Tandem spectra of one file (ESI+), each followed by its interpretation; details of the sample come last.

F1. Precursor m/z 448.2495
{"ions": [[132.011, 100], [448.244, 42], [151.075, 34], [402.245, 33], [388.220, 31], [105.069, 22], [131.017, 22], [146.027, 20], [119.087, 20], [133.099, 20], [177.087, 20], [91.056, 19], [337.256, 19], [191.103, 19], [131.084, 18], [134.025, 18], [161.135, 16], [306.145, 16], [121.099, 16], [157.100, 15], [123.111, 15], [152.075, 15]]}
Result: Losses from the precursor: CH2O2 to 402.245. No confident formula. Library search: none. Retention 8.5 min.

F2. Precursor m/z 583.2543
{"ions": [[297.122, 100, "C17H17N2O3+"], [583.251, 65, "C33H35N4O6+ (precursor)"], [298.123, 26], [299.134, 20, "C12H19N4O5+"], [227.117, 9, "C14H15N2O+"], [510.218, 8], [279.115, 7, "C22H15+"], [168.100, 7], [451.212, 6, "C28H27N4O2+"], [285.127, 6, "C21H17O+"], [237.096, 6, "C10H13N4O3+"], [452.215, 6, "C25H30N3O5+"], [581.366, 6], [180.103, 6], [449.193, 6], [388.168, 5, "C28H22NO+"], [541.311, 5], [263.155, 5], [269.127, 5, "C16H17N2O2+"], [196.071, 5, "C8H10N3O3+"], [252.104, 5], [495.212, 5]]}
Result: Ion formula probably C33H35N4O6+. Confidence 0.61. Retention 7.1 min.

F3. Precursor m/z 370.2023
{"ions": [[132.012, 100, "C4H6NO2S+"], [310.184, 60, "C17H28NO2S+ loss of C2H4O2"], [324.197, 38, "C18H30NO2S+ loss of CH2O2"], [370.203, 31, "C19H32NO4S+ (precursor)"], [264.176, 23, "C16H26NS+"], [131.086, 21, "C10H11+"], [189.161, 19], [199.111, 19, "C14H15O+"], [116.067, 18], [206.192, 17], [221.129, 17], [311.186, 17], [146.025, 16, "C5H8NO2S+"], [160.045, 16], [325.198, 16], [350.090, 16], [119.083, 16], [231.174, 15], [288.112, 15], [265.181, 14, "C13H29O3S+"], [109.102, 14, "C8H13+"], [334.112, 14]]}
Result: Ion formula probably C19H32NO4S+. This scan alone may not settle the call. Confidence 0.79. Retention 7.2 min.

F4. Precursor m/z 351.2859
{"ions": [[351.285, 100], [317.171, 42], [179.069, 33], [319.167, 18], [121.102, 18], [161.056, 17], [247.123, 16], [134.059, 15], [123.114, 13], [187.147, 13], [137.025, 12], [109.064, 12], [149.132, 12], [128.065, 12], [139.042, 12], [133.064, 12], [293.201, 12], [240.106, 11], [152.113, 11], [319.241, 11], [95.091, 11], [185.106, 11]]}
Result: Fragments with one fitting formula: 149.132 C11H17+, 121.102 C9H13+. No confident formula. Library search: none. Retention 7.8 min.

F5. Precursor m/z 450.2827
{"ions": [[154.048, 100, "C7H8NO3+"], [236.128, 82, "C13H18NO3+"], [318.169, 68, "C18H24NO4+"], [218.116, 66, "C13H16NO2+"], [222.112, 61, "C12H16NO3+"], [336.179, 61, "C18H26NO5+"], [136.039, 52, "C7H6NO2+"], [304.155, 52, "C17H22NO4+"], [322.172, 46], [151.072, 39], [204.097, 37], [432.276, 35, "C25H38NO5+ loss of H2O"], [237.133, 35], [319.169, 32, "C22H23O2+"], [208.096, 30, "C11H14NO3+"], [450.286, 29, "C25H40NO6+ (precursor)"], [231.125, 26], [244.132, 24, "C15H18NO2+"], [145.099, 22], [190.085, 22, "C11H12NO2+"], [187.146, 21, "C14H19+"], [93.072, 20]]}
Result: Ion formula probably C25H40NO6+. Confidence 0.82. Retention 7.7 min.
Chance of each structure for C25H39NO6 [M+H]+: O=C(CCCCCCCCCCCCCCCO)CC(=O)OCc1cccc([N+](=O)[O-])c1 (in silico) (4%); CCCCCCC(O)CCCCCCCCC(=O)CC(=O)OCc1cccc([N+](=O)[O-])c1 (in silico) (3%); CCCCCCCCCCCCCC(O)CC(=O)CC(=O)OCc1cccc([N+](=O)[O-])c1 (in silico) (3%); something else (90%)

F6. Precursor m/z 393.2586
{"ions": [[215.178, 100, "C16H23+"], [327.266, 74], [393.261, 35, "C23H37O5+ (precursor)"], [355.260, 31], [201.161, 30, "C15H21+"], [309.255, 30], [107.086, 30, "C8H11+"], [147.117, 26, "C11H15+"], [328.272, 26], [216.180, 24], [161.132, 23, "C12H17+"], [213.164, 23, "C16H21+"], [356.260, 23], [119.085, 22, "C9H11+"], [199.145, 21, "C15H19+"], [133.100, 17, "C10H13+"], [159.113, 17], [145.099, 16, "C11H13+"], [171.117, 14, "C13H15+"], [247.171, 14], [131.086, 13], [121.099, 12]]}
Result: Ion formula probably C23H37O5+. Confidence 0.74. Retention 7.4 min.

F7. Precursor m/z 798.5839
{"ions": [[391.283, 100, "C24H39O4+"], [373.273, 84, "C24H37O3+"], [355.262, 45, "C24H35O2+"], [413.265, 37, "C26H37O4+"], [392.286, 31], [374.276, 22], [309.257, 20, "C23H33+"], [356.265, 11], [337.251, 9, "C24H33O+"], [310.259, 8], [605.401, 7, "C35H57O8+"], [408.310, 5, "C24H42NO4+"], [393.289, 5], [605.902, 4]]}
Result: Likely 12-Ketolithocholic acid, CC(CCC(=O)O)C1CCC2C3CCC4CC(O)CCC4(C)C3CC(=O)C12C or a close isomer (C24H38O4, [2M+NH4]+). Likely class: Steroids and steroid derivatives. This ion alone may not settle the call. Confidence 0.77. Retention 7.9 min.

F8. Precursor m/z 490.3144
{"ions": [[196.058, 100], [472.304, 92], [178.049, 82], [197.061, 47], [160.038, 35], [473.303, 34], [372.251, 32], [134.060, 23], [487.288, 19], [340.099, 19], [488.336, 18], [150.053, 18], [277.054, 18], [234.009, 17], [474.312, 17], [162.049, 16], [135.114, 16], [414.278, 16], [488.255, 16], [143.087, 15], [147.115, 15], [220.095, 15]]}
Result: Losses from the precursor: H2O to 472.304. No confident formula. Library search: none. Retention 7.8 min.

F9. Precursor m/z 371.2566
{"ions": [[177.053, 100, "C10H9O3+"], [145.028, 74, "C9H5O2+"], [161.060, 34, "C10H9O2+"], [285.108, 23], [159.114, 22], [253.084, 22], [146.030, 21], [136.051, 20], [117.035, 20], [213.164, 18, "C16H21+"], [325.253, 17, "C23H33O+ loss of CH2O2"], [225.091, 17], [149.059, 14, "C9H9O2+"], [147.117, 14, "C11H15+"], [137.062, 13], [175.147, 12, "C13H19+"], [161.135, 12], [171.112, 12], [337.239, 11], [151.074, 11, "C9H11O2+"], [178.057, 11], [219.066, 10]]}
Result: Tentatively 3,12-Diketocholanic acid, CC(CCC(=O)O)C1CCC2C3CCC4CC(=O)CCC4(C)C3CC(=O)C12C (C24H36O4, [M+H-H2O]+). This scan alone may not settle the call. Confidence 0.56. Retention 8.0 min.
Chance of each structure for C24H36O4 [M+H-H2O]+: 3,12-Diketocholanic acid, CC(CCC(=O)O)C1CCC2C3CCC4CC(=O)CCC4(C)C3CC(=O)C12C (56%); 7,12-Dioxo-5beta-cholan-24-oic acid, CC(CCC(=O)O)C1CCC2C3C(=O)CC4CCCCC4(C)C3CC(=O)C12C (4%); something else (40%)

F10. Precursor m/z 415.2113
{"ions": [[119.085, 100, "C9H11+"], [107.084, 23, "C8H11+"], [135.080, 12, "C9H11O+"], [120.088, 11], [215.175, 8], [136.082, 8], [105.071, 8], [413.314, 8], [111.045, 7], [104.065, 7], [117.070, 6, "C9H9+"], [199.134, 6], [103.053, 6, "C8H7+"], [133.067, 6], [147.111, 6], [149.132, 6, "C11H17+"], [217.156, 5, "C15H21O+"], [145.097, 5], [131.084, 5, "C10H11+"], [109.097, 5], [121.101, 5, "C9H13+"], [255.218, 5]]}
Result: Ion formula probably C24H31O6+. Confidence 0.83. Retention 8.1 min.

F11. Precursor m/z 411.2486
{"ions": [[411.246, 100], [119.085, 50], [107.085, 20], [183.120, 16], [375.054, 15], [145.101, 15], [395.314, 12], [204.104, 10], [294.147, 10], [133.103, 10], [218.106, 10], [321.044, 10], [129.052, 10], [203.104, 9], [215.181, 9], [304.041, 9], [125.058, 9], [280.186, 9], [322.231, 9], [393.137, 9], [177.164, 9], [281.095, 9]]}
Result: The ion is C24H36NaO4+. This ion alone may not settle the call. Retention 8.1 min.

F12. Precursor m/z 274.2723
{"ions": [[274.273, 100, "C16H36NO2+ (precursor)"], [256.261, 23, "C16H34NO+ loss of H2O"], [106.087, 10, "C4H12NO2+"], [257.266, 4], [230.245, 3, "C14H32NO+ loss of C2H4O"], [102.092, 3], [212.233, 2], [247.098, 2], [231.255, 1], [213.063, 1], [257.321, 1], [143.074, 1], [160.999, 1], [229.142, 1], [116.065, 1], [181.053, 1], [109.064, 1], [225.119, 1], [213.101, 1], [213.242, 1], [239.142, 1], [77.094, 1]]}
Result: Ion formula probably C16H36NO2+. Confidence 0.86. Retention 7.0 min.
Chance of each structure: Palmitic acid, CCCCCCCCCCCCCCCC(=O)O as [M+NH4]+ (20%); Lauryldiethanolamine, CCCCCCCCCCCCN(CCO)CCO as [M+H]+ (4%); something else (76%)

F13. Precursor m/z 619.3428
{"ions": [[315.165, 100], [202.082, 95], [316.169, 23], [619.345, 20, "C33H48N4NaO6+ (precursor)"], [477.988, 16], [327.164, 16], [328.172, 14], [540.013, 14], [475.977, 13], [203.084, 12], [313.160, 12], [148.072, 10], [601.285, 9], [559.012, 9], [558.010, 8], [173.079, 8], [584.292, 8], [283.188, 8], [302.069, 7], [314.253, 7, "C18H33N3Na+"], [180.097, 7, "C5H14N3O4+"], [583.289, 7]]}
Result: [M+Na]+ of C33H48N4O6, probably Stercobilinogen, CCC1C(=O)NC(Cc2[nH]c(Cc3[nH]c(CC4NC(=O)C(C)C4CC)c(C)c3CCC(=O)O)c(CCC(=O)O)c2C)C1C. This scan alone may not settle the call. Confidence 0.72. Retention 7.5 min.
Chance of each structure for C33H48N4O6 [M+Na]+: Stercobilinogen, CCC1C(=O)NC(Cc2[nH]c(Cc3[nH]c(CC4NC(=O)C(C)C4CC)c(C)c3CCC(=O)O)c(CCC(=O)O)c2C)C1C (72%); something else (28%)

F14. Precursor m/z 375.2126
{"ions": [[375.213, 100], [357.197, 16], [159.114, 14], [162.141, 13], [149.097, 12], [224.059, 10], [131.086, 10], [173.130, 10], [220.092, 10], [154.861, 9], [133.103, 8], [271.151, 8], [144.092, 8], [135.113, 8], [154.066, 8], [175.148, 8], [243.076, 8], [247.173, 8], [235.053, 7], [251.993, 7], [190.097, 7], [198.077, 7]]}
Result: Ion formula probably C20H32NaO5+. This scan alone may not settle the call. Retention 7.0 min.

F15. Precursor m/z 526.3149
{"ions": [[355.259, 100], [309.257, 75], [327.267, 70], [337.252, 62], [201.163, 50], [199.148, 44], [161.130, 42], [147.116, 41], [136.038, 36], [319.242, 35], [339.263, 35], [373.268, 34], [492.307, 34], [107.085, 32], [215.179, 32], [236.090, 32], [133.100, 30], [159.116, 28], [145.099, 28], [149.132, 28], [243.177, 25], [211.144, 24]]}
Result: Fragments with one fitting formula: 149.132 C11H17+, 107.085 C8H11+. Tentative formulas, best first: C31H44NO6+ (95% of fragment height). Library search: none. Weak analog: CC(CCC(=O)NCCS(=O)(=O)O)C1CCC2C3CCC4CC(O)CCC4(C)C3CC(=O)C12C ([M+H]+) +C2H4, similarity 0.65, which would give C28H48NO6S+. Retention 8.0 min.

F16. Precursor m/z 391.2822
{"ions": [[325.250, 100, "C23H33O+ loss of CH6O3"], [147.116, 96, "C11H15+"], [145.100, 67, "C11H13+"], [309.256, 63, "C23H33+ loss of CH6O4"], [213.160, 49], [199.148, 42, "C15H19+"], [353.245, 41], [133.100, 40, "C10H13+"], [326.256, 31], [355.262, 29, "C24H35O2+ loss of 2 H2O"], [307.240, 28, "C23H31+ loss of CH8O4"], [371.253, 27], [159.115, 26, "C12H15+"], [335.235, 24], [215.177, 23, "C16H23+"], [211.146, 22, "C16H19+"], [201.161, 20, "C15H21+"], [197.131, 20, "C15H17+"], [121.099, 19, "C9H13+"], [149.131, 19, "C11H17+"], [185.131, 18, "C14H17+"], [336.241, 18]]}
Result: Tentatively 12-Ketolithocholic acid, CC(CCC(=O)O)C1CCC2C3CCC4CC(O)CCC4(C)C3CC(=O)C12C (C24H38O4, [M+H]+). Confidence 0.51. Retention 8.0 min.
Chance of each structure for C24H38O4 [M+H]+: 12-Ketolithocholic acid, CC(CCC(=O)O)C1CCC2C3CCC4CC(O)CCC4(C)C3CC(=O)C12C (51%); 7beta-Hydroxy-12-oxo-5beta-cholan-24-oic Acid, CC(CCC(=O)O)C1CCC2C3C(O)CC4CCCCC4(C)C3CC(=O)C12C (4%); something else (45%)

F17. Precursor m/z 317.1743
{"ions": [[179.069, 100, "C10H11O3+"], [133.064, 42, "C9H9O+"], [162.068, 34], [317.173, 33, "C19H25O4+ (precursor)"], [134.070, 20], [180.073, 14], [105.070, 13, "C8H9+"], [219.102, 12, "C13H15O3+ loss of C6H10O"], [161.058, 11, "C10H9O2+"], [151.075, 10, "C9H11O2+"], [135.079, 8, "C9H11O+"], [147.115, 8, "C11H15+"], [175.109, 8], [161.129, 7], [92.057, 7], [163.072, 6], [160.086, 6], [103.056, 6], [299.162, 5, "C19H23O3+ loss of H2O"], [159.116, 5, "C12H15+"], [189.126, 5, "C13H17O+"], [141.066, 5]]}
Result: C19H25O4+; most likely C19H24O4 as [M+H]+. No structure assigned. Confidence 0.71. Retention 7.7 min.

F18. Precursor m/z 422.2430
{"ions": [[130.064, 100, "C9H8N+"], [168.100, 40, "C9H14NO2+"], [180.101, 33, "C10H14NO2+"], [108.081, 10, "C7H10N+"], [131.068, 10], [293.186, 7, "C16H25N2O3+"], [295.144, 6], [169.107, 6], [150.089, 4, "C9H12NO+"], [181.102, 4]]}
Result: C25H32N3O3+; most likely C25H31N3O3 as [M+H]+. No structure assigned. Confidence 0.88. Retention 7.1 min.

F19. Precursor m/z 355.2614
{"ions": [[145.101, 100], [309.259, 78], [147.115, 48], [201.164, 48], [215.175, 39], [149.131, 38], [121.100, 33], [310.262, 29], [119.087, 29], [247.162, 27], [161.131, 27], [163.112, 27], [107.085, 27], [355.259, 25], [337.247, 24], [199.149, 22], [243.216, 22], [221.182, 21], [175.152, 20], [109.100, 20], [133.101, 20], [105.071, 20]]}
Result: Ion formula probably C24H35O2+. May be an in-source fragment. Retention 7.9 min.

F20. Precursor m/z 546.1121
{"ions": [[510.090, 100, "C27H16N3O8+ loss of 2 H2O"], [528.104, 86, "C27H18N3O9+ loss of H2O"], [492.081, 31, "C27H14N3O7+ loss of 3 H2O"], [546.108, 31, "C27H20N3O10+ (precursor)"], [529.104, 29], [511.093, 24], [331.068, 20, "C19H11N2O4+"], [512.101, 9], [493.084, 9], [464.090, 9], [349.076, 8], [449.069, 8], [494.082, 8, "C23H16N3O10+ loss of C4H4"], [530.100, 7], [429.090, 7], [347.062, 6, "C19H11N2O5+"], [467.084, 6, "C26H15N2O7+ loss of CH5NO3"], [530.296, 6], [175.147, 6], [364.100, 6], [531.293, 6], [531.114, 6]]}
Result: C27H20N3O10+; most likely C27H19N3O10 as [M+H]+. No structure assigned. Confidence 0.85. Retention 8.0 min.

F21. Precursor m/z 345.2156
{"ions": [[285.194, 100, "C18H25N2O+ loss of C2H4O2"], [284.199, 46, "C19H26NO+ loss of CH3NO2"], [146.058, 42, "C9H8NO+"], [345.216, 38, "C20H29N2O3+ (precursor)"], [147.056, 24], [162.054, 24, "C9H8NO2+"], [286.199, 23], [219.074, 21, "C11H11N2O3+"], [184.074, 20, "C12H10NO+"], [206.067, 16], [161.069, 15, "C9H9N2O+"], [170.059, 14, "C11H8NO+"], [185.077, 14], [216.066, 14, "C12H10NO3+"], [205.058, 13, "C10H9N2O3+"], [172.038, 11, "C10H6NO2+"], [160.060, 11], [201.064, 9, "C11H9N2O2+"], [159.064, 7], [172.072, 7], [187.088, 7], [188.088, 7]]}
Result: C20H29N2O3+; most likely C20H28N2O3 as [M+H]+. No structure assigned. Confidence 0.84. Retention 7.3 min.

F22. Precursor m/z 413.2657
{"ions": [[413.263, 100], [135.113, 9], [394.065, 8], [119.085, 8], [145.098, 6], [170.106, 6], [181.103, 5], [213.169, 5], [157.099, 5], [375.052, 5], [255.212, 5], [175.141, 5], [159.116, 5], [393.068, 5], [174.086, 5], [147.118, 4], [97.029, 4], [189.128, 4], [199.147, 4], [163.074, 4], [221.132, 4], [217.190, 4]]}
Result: Ion formula probably C24H38NaO4+. This scan alone may not settle the call. Retention 7.6 min.

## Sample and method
Source: Homo sapiens
Mass spectrometer: maXis
Study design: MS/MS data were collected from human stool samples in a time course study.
Method: maXis instrument, MS/MS
Material: stool
Project: Human Stool Study from Human Stool
